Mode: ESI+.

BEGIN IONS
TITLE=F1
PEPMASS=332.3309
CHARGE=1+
58.0653 14 C3H8N+
88.0052 3
91.0540 45 C7H7+
91.9917 3
103.0812 3
171.0135 14
172.0134 7
239.1144 4
240.1137 9
240.2677 28 C16H34N+
260.0179 3
308.2154 4
310.7244 3
332.3302 100 C23H42N+ (precursor)
END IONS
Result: Tentatively Benzyl-dimethyl-tetradecylammonium, CCCCCCCCCCCCCC[N+](C)(C)Cc1ccccc1 or a related isomer (C23H42N, [M]+). Likely class: Benzene and substituted derivatives. Estimated probability 0.62. RT 10.3 min.
Chance of each structure for C23H42N [M]+: 0.62 Benzyl-dimethyl-tetradecylammonium, CCCCCCCCCCCCCC[N+](C)(C)Cc1ccccc1; 0.38 other

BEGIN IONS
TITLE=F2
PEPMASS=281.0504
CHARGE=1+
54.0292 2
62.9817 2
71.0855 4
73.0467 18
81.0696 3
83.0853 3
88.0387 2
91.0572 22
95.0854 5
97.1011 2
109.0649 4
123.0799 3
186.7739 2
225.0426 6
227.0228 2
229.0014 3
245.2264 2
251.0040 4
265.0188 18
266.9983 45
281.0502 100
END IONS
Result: Likely siloxane background ion. Estimated probability 0.95. RT 11.0 min.

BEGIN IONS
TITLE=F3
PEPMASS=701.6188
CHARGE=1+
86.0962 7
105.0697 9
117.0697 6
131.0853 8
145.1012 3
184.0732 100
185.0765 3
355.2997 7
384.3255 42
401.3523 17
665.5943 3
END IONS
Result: Fragments with one fitting formula: 131.0853 C10H11+, 117.0697 C9H9+, 105.0697 C8H9+, 86.0962 C5H12N+. Formula: undetermined. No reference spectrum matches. RT 11.0 min.

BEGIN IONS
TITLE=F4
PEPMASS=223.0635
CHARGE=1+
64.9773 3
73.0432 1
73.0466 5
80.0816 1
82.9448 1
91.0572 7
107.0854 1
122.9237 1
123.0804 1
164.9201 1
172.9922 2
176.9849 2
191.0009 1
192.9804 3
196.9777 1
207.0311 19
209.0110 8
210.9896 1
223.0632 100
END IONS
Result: Likely siloxane background ion. Estimated probability 0.95. RT 14.1 min.

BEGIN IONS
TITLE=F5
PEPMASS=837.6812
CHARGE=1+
86.0962 34 C5H12N+
146.9816 33 C2H5NaO4P+
184.0727 29
614.6168 5
654.6146 100
778.6066 38 C44H86NNaO6P+
END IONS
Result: Likely the lipid SM 42:1;O2 (C47H95N2O6P, [M+Na]+). Estimated probability 0.83. RT 14.2 min.

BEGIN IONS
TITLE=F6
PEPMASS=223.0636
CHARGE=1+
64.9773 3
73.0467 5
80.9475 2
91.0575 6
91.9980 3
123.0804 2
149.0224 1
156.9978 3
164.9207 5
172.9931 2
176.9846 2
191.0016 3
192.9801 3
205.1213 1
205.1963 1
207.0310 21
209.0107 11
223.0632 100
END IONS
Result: Likely siloxane background ion. Estimated probability 0.95. RT 14.9 min.

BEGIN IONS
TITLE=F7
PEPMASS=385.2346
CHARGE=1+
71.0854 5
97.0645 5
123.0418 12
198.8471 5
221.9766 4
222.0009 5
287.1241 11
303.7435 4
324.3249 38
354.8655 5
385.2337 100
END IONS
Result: The ion is C22H34NaO4+. RT 14.9 min.

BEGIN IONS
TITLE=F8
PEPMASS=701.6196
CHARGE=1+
105.0698 26 C8H9+
117.0699 13 C9H9+
122.0963 3
131.0854 19 C10H11+
145.1011 5 C11H13+
157.1015 3
187.1478 5 C14H19+
355.2986 10 C25H39O+
367.2972 6
384.3252 100 C26H42NO+
401.3523 41 C26H45N2O+
665.5962 7 C44H77N2O2+
END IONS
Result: Best ion formula, uncertain: C44H81N2O4+. Likely class: Fatty Acyls. Estimated probability 0.67. RT 15.0 min.
Chance of each structure for C44H80N2O4 [M+H]+: 0.47 CCCCCCC(O)CCCCCCCCCCC(=O)NCc1cccc(CNC(=O)CCCCCCCCCCC(O)CCCCCC)c1; 0.53 other

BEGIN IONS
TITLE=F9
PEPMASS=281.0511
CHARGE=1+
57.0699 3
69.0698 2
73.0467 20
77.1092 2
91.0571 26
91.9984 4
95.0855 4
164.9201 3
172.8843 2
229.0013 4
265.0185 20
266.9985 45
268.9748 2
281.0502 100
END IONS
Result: Likely siloxane background ion. Estimated probability 0.95. RT 15.0 min.

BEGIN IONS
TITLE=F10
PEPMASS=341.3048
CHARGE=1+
57.0336 16 C3H5O+
57.0699 58 C4H9+
67.0544 16 C5H7+
71.0853 36 C5H11+
80.9475 13
81.0698 20 C6H9+
83.0854 21 C6H11+
85.0957 15
85.1008 36 C6H13+
95.0852 30 C7H11+
97.1011 19 C7H13+
109.1010 23 C8H13+
159.0083 12
183.0619 20
201.1845 13 C12H25O2+
209.0786 23
268.9683 15
272.1150 14
283.0679 29
296.2935 13
299.0601 61
341.3047 100 C21H41O3+ (precursor)
END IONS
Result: The ion is C21H41O3+. Likely class: Glycerolipids. Estimated probability 1.00. RT 15.0 min.

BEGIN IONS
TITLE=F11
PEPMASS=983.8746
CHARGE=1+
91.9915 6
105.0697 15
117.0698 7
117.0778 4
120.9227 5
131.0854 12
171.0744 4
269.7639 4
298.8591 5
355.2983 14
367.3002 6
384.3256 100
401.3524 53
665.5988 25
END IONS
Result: Fragments with one fitting formula: 131.0854 C10H11+, 117.0698 C9H9+, 105.0697 C8H9+. Formula: undetermined. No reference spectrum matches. RT 15.6 min.

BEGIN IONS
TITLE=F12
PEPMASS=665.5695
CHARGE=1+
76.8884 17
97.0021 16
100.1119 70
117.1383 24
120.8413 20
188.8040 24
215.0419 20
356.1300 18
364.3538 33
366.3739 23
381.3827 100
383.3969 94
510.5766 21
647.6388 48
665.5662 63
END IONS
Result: Fragments with one fitting formula: 117.1383 C6H17N2+, 100.1119 C6H14N+. Formula: undetermined. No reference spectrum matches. RT 15.7 min.

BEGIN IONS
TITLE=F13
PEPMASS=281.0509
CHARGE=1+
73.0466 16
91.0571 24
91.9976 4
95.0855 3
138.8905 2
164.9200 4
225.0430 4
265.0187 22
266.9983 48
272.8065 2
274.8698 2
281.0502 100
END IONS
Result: Likely siloxane background ion. Estimated probability 0.95. RT 16.1 min.

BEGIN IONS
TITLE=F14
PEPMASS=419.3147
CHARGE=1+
52.9141 6
57.0698 33 C4H9+
65.0278 5
71.0854 60 C5H11+
71.9937 5
85.1008 31 C6H13+
108.0823 7
123.0413 9
144.1854 7
149.0229 100 C8H5O3+
171.0136 9
185.0292 13
186.9952 8
197.0800 7 C10H13O4+
355.3113 7
END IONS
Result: Likely formula C26H42O4 ([M+H]+, ion C26H43O4+). Likely class: Benzene and substituted derivatives. Estimated probability 0.95. RT 16.4 min.
Chance of each structure for C26H42O4 [M+H]+: 0.30 Diisononyl phthalate, CC(C)CCCCCCOC(=O)c1ccccc1C(=O)OCCCCCCC(C)C; 0.05 Bis(3,5,5-trimethylhexyl) phthalate, CC(CCOC(=O)c1ccccc1C(=O)OCCC(C)CC(C)(C)C)CC(C)(C)C; 0.03 bis(2,4-dimethylheptyl) benzene-1,2-dicarboxylate, CCCC(C)CC(C)COC(=O)c1ccccc1C(=O)OCC(C)CC(C)CCC; 0.62 other

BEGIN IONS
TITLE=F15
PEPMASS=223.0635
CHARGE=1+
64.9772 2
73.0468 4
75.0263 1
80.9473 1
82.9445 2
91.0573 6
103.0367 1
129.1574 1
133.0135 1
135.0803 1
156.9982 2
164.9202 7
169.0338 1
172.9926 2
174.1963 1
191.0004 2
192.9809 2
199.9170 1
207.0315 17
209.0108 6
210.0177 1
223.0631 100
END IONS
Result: Likely siloxane background ion. Estimated probability 0.95. RT 16.4 min.

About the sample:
Sample origin: Homo sapiens
Mass spectrometer: Thermo Q Exactive Orbitrap
Material: lung cancer cells
Strain: A549
Method: reversed phase C18, positive mode
Genotype: wild type
Time: 24 hours
This injection: chromatography: Reversed phase; Phenomenex Kinetex C18 (150 x 2.1mm,2.6um)
Data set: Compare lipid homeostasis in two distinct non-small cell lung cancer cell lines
